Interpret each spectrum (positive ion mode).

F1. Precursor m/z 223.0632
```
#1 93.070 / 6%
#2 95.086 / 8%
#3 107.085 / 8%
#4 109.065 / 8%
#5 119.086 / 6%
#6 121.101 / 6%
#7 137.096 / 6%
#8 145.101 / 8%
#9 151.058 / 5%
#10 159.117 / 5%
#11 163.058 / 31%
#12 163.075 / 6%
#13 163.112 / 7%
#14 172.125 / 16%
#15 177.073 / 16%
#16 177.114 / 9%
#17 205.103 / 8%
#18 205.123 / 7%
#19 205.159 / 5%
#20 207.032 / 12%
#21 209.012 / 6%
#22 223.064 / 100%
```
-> Fragments with one fitting formula: 119.086 C9H11+, 109.065 C7H9O+, 107.085 C8H11+, 95.086 C7H11+, 93.070 C7H9+. No confident formula. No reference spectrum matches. Observed at 11.3 min.

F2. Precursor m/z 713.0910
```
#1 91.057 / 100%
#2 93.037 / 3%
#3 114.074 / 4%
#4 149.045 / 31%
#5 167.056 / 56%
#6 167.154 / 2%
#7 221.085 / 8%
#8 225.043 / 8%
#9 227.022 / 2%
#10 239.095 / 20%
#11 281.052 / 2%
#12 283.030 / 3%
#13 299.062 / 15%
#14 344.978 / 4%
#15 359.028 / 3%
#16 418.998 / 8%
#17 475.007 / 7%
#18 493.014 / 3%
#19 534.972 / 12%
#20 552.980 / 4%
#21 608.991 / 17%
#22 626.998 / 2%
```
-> Likely siloxane background ion. Observed at 11.3 min.

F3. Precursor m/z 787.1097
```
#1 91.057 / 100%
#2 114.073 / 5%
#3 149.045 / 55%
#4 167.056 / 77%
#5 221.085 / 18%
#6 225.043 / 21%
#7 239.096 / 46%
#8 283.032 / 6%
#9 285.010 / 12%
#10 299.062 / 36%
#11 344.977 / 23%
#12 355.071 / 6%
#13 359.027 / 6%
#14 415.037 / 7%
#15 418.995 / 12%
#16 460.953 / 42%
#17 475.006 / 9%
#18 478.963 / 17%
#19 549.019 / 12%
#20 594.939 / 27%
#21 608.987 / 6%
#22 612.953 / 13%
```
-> Likely siloxane background ion. Observed at 11.3 min.

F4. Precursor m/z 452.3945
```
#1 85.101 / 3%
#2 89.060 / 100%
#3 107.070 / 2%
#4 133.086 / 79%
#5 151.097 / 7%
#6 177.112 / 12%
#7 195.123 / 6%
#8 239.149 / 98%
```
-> [M+NH4]+ of C24H50O6; probably CCCCCCCCCCCCCCOCCOCCOCCOCCOCCO or a near isomer. Likely class: Organooxygen compounds. Observed at 11.3 min.
Ranked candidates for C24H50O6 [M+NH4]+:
  CCCCCCCCCCCCCCOCCOCCOCCOCCOCCO: 0.75
  none of these: 0.25
Annotated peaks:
  151.097 = C6H15O4+
  195.123 = C8H19O5+
  239.149 = C10H23O6+

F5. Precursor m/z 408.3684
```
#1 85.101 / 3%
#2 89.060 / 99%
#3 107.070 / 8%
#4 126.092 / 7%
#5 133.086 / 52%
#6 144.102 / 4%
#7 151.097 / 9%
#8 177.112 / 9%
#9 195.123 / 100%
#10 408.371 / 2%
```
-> Tentatively 2-[2-[2-(2-tetradecoxyethoxy)ethoxy]ethoxy]ethanol, CCCCCCCCCCCCCCOCCOCCOCCOCCO or a related isomer (C22H46O5, [M+NH4]+). Likely class: Organooxygen compounds. Observed at 11.4 min.
Ranked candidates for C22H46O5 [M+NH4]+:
  2-[2-[2-(2-tetradecoxyethoxy)ethoxy]ethoxy]ethanol, CCCCCCCCCCCCCCOCCOCCOCCOCCO: 0.64
  none of these: 0.36
Annotated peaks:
  107.070 = C4H11O3+
  151.097 = C6H15O4+
  195.123 = C8H19O5+
  408.371 = C22H50NO5+ precursor

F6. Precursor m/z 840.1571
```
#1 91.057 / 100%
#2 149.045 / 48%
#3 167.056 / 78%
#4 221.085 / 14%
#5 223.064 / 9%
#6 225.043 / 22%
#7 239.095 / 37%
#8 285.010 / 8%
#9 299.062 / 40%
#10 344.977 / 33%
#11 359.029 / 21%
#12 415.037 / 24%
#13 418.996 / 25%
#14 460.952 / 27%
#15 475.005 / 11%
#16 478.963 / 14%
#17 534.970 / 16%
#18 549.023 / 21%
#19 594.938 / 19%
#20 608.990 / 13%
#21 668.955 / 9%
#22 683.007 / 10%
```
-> Likely siloxane background ion. Observed at 11.4 min.

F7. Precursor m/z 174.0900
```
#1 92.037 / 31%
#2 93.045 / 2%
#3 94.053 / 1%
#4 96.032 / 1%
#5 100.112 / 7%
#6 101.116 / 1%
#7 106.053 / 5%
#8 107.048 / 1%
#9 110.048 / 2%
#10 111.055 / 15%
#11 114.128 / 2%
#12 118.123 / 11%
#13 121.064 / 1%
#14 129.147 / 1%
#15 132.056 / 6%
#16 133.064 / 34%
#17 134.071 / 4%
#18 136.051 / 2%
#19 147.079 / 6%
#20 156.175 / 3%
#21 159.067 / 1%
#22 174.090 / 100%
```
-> Mass differences fit HCN to 147.079. Fragments with one fitting formula: 134.071 C7H8N3+, 132.056 C7H6N3+, 100.112 C6H14N+. No confident formula. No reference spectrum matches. Observed at 11.4 min.

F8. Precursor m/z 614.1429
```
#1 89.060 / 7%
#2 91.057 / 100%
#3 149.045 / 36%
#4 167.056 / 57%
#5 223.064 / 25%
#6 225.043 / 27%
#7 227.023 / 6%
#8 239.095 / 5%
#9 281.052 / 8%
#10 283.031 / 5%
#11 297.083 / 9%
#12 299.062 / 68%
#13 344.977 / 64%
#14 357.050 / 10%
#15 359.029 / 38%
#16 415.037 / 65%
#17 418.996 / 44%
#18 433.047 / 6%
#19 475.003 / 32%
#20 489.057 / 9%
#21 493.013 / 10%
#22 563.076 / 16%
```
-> Likely siloxane background ion. Observed at 11.4 min.

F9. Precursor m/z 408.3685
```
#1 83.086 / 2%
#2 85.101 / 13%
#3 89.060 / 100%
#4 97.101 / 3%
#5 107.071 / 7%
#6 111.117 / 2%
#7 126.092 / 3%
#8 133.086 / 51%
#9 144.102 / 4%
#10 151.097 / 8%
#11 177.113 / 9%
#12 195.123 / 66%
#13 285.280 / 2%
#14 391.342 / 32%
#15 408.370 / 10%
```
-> Tentatively 2-[2-[2-(2-tetradecoxyethoxy)ethoxy]ethoxy]ethanol, CCCCCCCCCCCCCCOCCOCCOCCOCCO or a related isomer (C22H46O5, [M+NH4]+). Likely class: Organooxygen compounds. Observed at 11.5 min.
Ranked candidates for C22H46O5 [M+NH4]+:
  2-[2-[2-(2-tetradecoxyethoxy)ethoxy]ethoxy]ethanol, CCCCCCCCCCCCCCOCCOCCOCCOCCO: 0.69
  none of these: 0.31
Annotated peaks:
  85.101 = C6H13+
  107.071 = C4H11O3+
  151.097 = C6H15O4+
  195.123 = C8H19O5+
  391.342 = C22H47O5+ (NH3 lost)
  408.370 = C22H50NO5+ precursor

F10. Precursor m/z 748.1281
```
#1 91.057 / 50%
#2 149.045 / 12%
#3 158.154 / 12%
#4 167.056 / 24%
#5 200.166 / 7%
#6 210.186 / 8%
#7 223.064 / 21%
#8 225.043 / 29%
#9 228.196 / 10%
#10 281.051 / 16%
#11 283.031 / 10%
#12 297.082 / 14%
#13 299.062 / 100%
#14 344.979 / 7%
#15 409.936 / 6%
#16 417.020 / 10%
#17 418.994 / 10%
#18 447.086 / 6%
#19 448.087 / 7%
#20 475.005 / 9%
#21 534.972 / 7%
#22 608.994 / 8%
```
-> Fragments with one fitting formula: 158.154 C9H20NO+, 149.045 C5H9O5+. No confident formula. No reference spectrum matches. Observed at 11.5 min.

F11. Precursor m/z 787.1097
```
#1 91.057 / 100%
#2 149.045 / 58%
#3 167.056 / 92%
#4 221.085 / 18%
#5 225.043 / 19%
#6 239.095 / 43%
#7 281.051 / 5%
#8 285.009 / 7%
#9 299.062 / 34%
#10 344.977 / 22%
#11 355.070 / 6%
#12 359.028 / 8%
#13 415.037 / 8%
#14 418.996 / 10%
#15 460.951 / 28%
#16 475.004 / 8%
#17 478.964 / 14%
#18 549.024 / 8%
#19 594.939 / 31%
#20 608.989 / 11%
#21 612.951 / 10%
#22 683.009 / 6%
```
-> Likely siloxane background ion. Observed at 11.5 min.

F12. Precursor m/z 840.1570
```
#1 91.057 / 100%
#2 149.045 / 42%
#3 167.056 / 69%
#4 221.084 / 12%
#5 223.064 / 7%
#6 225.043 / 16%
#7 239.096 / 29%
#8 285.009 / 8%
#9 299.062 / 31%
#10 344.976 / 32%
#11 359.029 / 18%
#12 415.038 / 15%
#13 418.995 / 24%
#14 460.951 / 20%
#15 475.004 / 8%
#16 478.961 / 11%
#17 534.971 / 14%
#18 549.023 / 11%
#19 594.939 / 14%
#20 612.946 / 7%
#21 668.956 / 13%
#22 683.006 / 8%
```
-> Likely siloxane background ion. Observed at 11.5 min.

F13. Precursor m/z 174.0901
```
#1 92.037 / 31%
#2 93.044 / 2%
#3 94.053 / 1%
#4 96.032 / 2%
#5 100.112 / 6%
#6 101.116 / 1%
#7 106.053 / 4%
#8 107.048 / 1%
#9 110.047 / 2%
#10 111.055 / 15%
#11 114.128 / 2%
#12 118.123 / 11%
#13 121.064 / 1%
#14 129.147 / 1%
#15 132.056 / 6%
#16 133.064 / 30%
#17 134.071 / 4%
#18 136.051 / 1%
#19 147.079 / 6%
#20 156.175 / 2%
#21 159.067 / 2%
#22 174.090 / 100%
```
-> Mass differences fit HCN to 147.079. Fragments with one fitting formula: 159.067 C8H7N4+, 134.071 C7H8N3+, 132.056 C7H6N3+, 100.112 C6H14N+. No confident formula. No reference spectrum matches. Observed at 11.6 min.

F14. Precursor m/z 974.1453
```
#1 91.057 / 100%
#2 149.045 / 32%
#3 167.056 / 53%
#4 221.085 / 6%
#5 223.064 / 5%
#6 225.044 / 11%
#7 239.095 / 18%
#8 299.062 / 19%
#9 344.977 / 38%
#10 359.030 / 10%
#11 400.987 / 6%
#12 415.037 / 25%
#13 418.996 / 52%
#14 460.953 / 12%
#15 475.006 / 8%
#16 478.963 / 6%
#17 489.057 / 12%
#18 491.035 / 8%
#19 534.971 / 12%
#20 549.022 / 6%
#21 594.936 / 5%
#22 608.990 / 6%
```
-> Likely siloxane background ion. Observed at 11.6 min.

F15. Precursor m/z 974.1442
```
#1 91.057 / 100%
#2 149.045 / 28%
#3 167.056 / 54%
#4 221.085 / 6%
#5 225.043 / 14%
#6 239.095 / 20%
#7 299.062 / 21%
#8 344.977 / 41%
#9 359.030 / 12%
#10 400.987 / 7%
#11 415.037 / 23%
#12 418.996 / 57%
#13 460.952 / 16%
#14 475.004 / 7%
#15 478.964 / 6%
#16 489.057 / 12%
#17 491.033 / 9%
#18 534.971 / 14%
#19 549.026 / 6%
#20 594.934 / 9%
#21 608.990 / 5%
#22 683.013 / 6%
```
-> Likely siloxane background ion. Observed at 11.6 min.

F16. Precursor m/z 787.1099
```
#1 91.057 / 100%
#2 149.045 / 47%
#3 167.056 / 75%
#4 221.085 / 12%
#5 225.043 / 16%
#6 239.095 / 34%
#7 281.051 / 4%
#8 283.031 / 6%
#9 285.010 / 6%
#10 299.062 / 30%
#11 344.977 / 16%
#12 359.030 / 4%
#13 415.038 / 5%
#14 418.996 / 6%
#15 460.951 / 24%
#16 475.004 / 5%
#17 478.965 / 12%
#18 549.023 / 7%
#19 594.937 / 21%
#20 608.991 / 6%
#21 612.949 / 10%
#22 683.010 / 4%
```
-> Likely siloxane background ion. Observed at 11.6 min.

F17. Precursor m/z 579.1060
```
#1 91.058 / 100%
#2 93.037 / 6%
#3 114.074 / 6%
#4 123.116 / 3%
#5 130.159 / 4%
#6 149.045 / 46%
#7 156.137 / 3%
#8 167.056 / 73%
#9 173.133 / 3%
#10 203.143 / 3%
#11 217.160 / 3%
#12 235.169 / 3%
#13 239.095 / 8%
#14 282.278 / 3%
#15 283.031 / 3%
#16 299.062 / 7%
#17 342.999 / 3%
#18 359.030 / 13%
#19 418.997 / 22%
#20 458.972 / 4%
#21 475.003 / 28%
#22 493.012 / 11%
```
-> Likely siloxane background ion. Observed at 11.6 min.

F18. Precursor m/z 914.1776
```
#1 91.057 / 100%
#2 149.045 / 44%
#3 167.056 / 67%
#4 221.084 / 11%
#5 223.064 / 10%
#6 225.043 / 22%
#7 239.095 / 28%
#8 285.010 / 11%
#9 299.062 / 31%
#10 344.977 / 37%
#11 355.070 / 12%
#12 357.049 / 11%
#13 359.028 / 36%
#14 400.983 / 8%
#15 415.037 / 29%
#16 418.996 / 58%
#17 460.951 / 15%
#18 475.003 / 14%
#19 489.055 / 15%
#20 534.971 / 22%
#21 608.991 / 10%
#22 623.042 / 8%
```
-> Likely siloxane background ion. Observed at 11.7 min.

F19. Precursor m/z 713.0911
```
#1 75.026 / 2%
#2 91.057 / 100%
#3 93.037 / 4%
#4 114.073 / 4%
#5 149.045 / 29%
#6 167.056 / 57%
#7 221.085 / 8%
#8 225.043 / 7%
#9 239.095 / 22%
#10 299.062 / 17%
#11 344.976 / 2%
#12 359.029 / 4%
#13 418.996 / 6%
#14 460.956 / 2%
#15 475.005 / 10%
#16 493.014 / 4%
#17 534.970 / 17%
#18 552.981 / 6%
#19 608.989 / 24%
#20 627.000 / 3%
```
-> Likely siloxane background ion. Observed at 11.7 min.

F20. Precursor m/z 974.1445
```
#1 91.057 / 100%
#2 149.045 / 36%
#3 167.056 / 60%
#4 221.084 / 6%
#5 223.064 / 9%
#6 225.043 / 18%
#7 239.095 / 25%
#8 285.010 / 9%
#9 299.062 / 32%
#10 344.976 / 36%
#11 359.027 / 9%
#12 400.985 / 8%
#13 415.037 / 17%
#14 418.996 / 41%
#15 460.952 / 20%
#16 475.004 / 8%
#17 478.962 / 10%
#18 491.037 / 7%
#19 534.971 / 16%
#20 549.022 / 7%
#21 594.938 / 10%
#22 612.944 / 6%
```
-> Likely siloxane background ion. Observed at 11.7 min.

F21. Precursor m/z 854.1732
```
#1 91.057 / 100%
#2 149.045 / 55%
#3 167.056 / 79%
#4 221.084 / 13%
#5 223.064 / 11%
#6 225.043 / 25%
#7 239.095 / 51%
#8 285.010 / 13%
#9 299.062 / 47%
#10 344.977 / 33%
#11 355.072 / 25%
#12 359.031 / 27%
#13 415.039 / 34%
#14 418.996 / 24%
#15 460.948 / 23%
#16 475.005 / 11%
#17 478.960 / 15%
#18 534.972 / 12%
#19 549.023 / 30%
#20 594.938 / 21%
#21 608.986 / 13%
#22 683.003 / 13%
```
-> Likely siloxane background ion. Observed at 11.7 min.

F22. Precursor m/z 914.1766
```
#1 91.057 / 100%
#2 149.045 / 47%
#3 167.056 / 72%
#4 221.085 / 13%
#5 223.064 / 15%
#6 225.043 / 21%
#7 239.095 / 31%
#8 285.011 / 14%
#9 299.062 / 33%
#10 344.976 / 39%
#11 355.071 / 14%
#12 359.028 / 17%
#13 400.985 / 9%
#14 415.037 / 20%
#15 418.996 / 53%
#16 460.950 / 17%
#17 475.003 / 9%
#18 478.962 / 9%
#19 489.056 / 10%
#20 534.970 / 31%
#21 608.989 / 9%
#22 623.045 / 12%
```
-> Likely siloxane background ion. Observed at 11.7 min.

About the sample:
Source given for the study: environmental samples
MS platform: Q Exactive
Study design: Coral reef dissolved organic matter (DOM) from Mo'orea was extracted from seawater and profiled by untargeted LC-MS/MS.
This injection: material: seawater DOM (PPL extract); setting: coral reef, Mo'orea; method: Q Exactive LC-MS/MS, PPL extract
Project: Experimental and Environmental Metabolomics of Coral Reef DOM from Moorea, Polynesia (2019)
